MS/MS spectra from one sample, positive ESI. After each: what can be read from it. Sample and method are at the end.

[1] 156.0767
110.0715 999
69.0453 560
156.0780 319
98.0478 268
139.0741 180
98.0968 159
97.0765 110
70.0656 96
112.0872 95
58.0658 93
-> Ion C6H10N3O2+, likely [M+H]+ of C6H9N3O2; structure open. (p = 0.85). RT = 603 s.
Peak assignments: m/z 58.0658 C3H8N+ (C3H2N2O2 lost); m/z 69.0453 C3H5N2+ (C3H5NO2 lost); m/z 70.0656 C4H8N+ (C2H2N2O2 lost); m/z 97.0765 C5H9N2+ (CHNO2 lost); m/z 110.0715 C5H8N3+ (CH2O2 lost); m/z 112.0872 C5H10N3+ (CO2 lost); m/z 139.0741 C6H9N3O+•; m/z 156.0780 C6H10N3O2+ (precursor)
Candidates for C6H9N3O2 [M+H]+, with the chance of each: histidine, NC(Cc1c[nH]cn1)C(=O)O: 13%; 3-(1-Pyrazolyl)-alanine, NC(Cn1cccn1)C(=O)O: 7%; 2-(pyrazol-1-ylamino)propanoic acid, CC(Nn1cccn1)C(=O)O: 7%; something else: 73%

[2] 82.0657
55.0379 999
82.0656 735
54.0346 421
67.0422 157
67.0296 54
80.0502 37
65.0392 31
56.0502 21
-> Ion C5H8N+, likely [M+H]+ of C5H7N; structure open. RT = 628 s

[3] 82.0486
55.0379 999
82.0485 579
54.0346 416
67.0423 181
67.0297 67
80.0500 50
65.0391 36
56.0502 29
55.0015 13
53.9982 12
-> Precursor loses HCN to 55.0379. RT = 626 s

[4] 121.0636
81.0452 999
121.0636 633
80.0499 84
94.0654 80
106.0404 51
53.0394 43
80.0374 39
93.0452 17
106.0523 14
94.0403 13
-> Low-mass fragments fit 81.0452 C4H5N2+, 80.0499 C5H6N+. RT = 607 s

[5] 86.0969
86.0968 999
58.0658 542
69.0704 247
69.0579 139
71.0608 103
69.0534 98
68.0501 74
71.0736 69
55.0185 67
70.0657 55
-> Ion C5H12N+, likely [M+H]+ of C5H11N; structure open. (p = 0.78). RT = 633 s.
Peak assignments: m/z 58.0658 C3H8N+ (C2H4 lost); m/z 69.0704 C5H9+ (NH3 lost); m/z 70.0657 C4H8N+ (CH4 lost); m/z 86.0968 C5H12N+ (precursor)
Candidates for C5H11N [M+H]+, with the chance of each: pentan-3-imine, CCC(=N)CC: 6%; pentan-2-imine, CCCC(C)=N: 4%; something else: 90%

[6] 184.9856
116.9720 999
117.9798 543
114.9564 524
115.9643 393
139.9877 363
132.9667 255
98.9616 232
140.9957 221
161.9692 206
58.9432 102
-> Likely inorganic or metal-containing ion. (p = 0.80). RT = 604 s

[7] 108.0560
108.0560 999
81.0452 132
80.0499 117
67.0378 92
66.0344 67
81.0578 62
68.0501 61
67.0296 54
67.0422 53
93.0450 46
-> Ion formula C5H6N3+; adduct and structure open. RT = 619 s

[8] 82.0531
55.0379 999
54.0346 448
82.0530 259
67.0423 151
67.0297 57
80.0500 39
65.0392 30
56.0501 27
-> Low-mass fragments fit 67.0297 C3H3N2+, 54.0346 C3H4N+. RT = 628 s

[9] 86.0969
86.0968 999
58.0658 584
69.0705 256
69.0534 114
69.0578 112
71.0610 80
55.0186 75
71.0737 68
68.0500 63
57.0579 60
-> Ion C5H12N+, likely [M+H]+ of C5H11N; structure open. (p = 0.78). RT = 600 s.
Peak assignments: m/z 58.0658 C3H8N+ (C2H4 lost); m/z 69.0705 C5H9+ (NH3 lost); m/z 86.0968 C5H12N+ (precursor)
Candidates for C5H11N [M+H]+, with the chance of each: pentan-3-imine, CCC(=N)CC: 6%; pentan-2-imine, CCCC(C)=N: 4%; something else: 90%

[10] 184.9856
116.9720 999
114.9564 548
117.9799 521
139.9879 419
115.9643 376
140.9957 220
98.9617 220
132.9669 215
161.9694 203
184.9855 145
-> Likely inorganic or metal-containing ion. (p = 0.80). RT = 630 s

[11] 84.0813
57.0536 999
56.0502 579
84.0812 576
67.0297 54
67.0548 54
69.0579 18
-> Ion C5H10N+, likely [M+H]+ of C5H9N; structure open. RT = 619 s

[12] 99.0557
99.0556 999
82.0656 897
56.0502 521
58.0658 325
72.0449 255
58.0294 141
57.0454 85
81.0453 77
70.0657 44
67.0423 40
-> Ion C4H7N2O+, likely [M+H]+ of C4H6N2O; structure open. RT = 607 s

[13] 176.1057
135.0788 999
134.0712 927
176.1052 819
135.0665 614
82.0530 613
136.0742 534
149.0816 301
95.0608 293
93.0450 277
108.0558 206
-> Low-mass fragments fit 134.0712 C7H8N3+, 108.0558 C5H6N3+. RT = 632 s

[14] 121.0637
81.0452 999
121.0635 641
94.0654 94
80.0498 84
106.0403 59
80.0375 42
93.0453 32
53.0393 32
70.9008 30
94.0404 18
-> Low-mass fragments fit 106.0403 C5H4N3+, 81.0452 C4H5N2+, 80.0498 C5H6N+. RT = 629 s

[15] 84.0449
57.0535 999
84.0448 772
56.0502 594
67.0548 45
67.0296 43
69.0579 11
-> Precursor loses CO to 56.0502. Low-mass fragments fit 56.0502 C3H6N+. RT = 610 s

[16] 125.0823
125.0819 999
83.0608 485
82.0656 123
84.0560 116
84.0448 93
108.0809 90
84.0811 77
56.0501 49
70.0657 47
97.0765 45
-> Tentative formulas, best first: C5H9N4+, score 0.76. The first would be C5H8N4 as [M+H]+. Assuming C5H9N4+: main product ions: 84.0560 C3H6N3+, 83.0608 C4H7N2+, 70.0657 C4H8N+, 56.0501 C3H6N+. RT = 636 s

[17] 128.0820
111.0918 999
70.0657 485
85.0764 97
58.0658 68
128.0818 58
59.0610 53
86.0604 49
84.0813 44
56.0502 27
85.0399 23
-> Ion formula probably C5H10N3O+. Some main peaks are unassigned, so the spectrum may be mixed. RT = 619 s

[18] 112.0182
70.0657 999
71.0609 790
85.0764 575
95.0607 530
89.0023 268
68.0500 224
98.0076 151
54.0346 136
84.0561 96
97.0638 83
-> Not annotated. RT = 611 s

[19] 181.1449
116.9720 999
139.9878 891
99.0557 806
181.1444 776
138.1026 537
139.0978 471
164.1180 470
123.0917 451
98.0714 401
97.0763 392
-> Ion formula probably C9H17N4+. (p = 0.68). RT = 611 s.
Peak assignments: m/z 97.0763 C5H9N2+ (C4H8N2 lost); m/z 98.0714 C4H8N3+ (C5H9N lost); m/z 123.0917 C7H11N2+ (C2H6N2 lost); m/z 138.1026 C7H12N3+ (C2H5N lost); m/z 139.0978 C6H11N4+ (C3H6 lost); m/z 164.1180 C9H14N3+ (NH3 lost); m/z 181.1444 C9H17N4+ (precursor)

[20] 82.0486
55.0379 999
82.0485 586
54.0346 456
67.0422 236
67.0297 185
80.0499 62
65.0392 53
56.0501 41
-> Precursor loses HCN to 55.0379. RT = 616 s

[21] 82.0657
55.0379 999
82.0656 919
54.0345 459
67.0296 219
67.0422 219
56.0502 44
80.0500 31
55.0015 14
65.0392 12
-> Ion C5H8N+, likely [M+H]+ of C5H7N; structure open. RT = 603 s

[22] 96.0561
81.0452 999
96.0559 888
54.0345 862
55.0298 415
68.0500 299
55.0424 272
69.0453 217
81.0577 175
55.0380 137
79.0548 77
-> Ion formula probably C4H6N3+. (p = 0.70). RT = 613 s.
Peak assignments: m/z 54.0345 C3H4N+ (CH2N2 lost); m/z 55.0298 C2H3N2+ (C2H3N lost); m/z 69.0453 C3H5N2+ (HCN lost); m/z 96.0559 C4H6N3+ (precursor)
Candidates for C4H5N3 [M+H]+, with the chance of each: 2-aminopyrimidine, Nc1ncccn1: 14%; something else: 86%

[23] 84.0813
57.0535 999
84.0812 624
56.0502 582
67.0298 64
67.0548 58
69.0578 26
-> Ion C5H10N+, likely [M+H]+ of C5H9N; structure open. RT = 632 s

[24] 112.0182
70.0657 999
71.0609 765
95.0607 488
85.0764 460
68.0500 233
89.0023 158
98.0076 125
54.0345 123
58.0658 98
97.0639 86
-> Unknown. RT = 633 s

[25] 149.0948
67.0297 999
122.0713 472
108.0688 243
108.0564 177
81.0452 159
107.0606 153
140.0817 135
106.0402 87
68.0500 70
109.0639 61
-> Low-mass fragments fit 122.0713 C6H8N3+, 107.0606 C6H7N2+, 106.0402 C5H4N3+, 81.0452 C4H5N2+. RT = 634 s

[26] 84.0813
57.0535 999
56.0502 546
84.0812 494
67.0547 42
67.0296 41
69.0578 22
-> Ion C5H10N+, likely [M+H]+ of C5H9N; structure open. RT = 607 s

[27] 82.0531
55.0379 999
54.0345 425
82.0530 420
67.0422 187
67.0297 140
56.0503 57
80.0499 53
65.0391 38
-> Low-mass fragments fit 67.0297 C3H3N2+, 54.0345 C3H4N+. RT = 606 s

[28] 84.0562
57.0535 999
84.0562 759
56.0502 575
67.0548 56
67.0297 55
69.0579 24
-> Low-mass fragments fit 67.0548 C5H7+, 67.0297 C3H3N2+, 56.0502 C3H6N+. RT = 635 s

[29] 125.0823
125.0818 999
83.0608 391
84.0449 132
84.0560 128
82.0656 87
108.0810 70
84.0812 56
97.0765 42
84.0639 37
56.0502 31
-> Low-mass fragments fit 108.0810 C7H10N+, 97.0765 C5H9N2+, 84.0812 C5H10N+, 84.0560 C3H6N3+, 84.0449 C4H6NO+, 83.0608 C4H7N2+, 82.0656 C5H8N+, 56.0502 C3H6N+. Commonly read as 84.0449 (glutamate or glutamine fragment), though other structures fit. RT = 609 s

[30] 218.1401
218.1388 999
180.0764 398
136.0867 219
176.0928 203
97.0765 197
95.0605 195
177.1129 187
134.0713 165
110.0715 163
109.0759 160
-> Precursor loses C3H6 to 176.0928. Low-mass fragments fit 136.0867 C7H10N3+, 134.0713 C7H8N3+, 110.0715 C5H8N3+, 109.0759 C6H9N2+, 97.0765 C5H9N2+, 95.0605 C5H7N2+. Commonly read as 110.0715 (histidine immonium), though other structures fit. RT = 611 s

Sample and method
Acquired on: Q Exactive Plus
Study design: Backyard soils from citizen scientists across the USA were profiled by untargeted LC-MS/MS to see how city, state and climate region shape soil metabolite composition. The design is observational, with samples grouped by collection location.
Sample metadata: method: C18 reverse phase, positive mode, Q Exactive Plus; run type: pooled QC
Data set: Universtiy of Oklahoma USA soils 2019
